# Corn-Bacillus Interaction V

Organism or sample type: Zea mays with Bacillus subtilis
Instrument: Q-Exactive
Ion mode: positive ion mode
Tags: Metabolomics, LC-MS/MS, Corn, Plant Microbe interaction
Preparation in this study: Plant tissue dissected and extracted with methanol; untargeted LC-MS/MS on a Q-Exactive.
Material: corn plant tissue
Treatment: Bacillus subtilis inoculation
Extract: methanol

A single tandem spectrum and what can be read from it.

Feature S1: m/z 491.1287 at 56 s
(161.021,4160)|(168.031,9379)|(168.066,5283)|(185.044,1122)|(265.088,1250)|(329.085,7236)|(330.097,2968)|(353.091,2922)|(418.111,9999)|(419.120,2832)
Unknown.
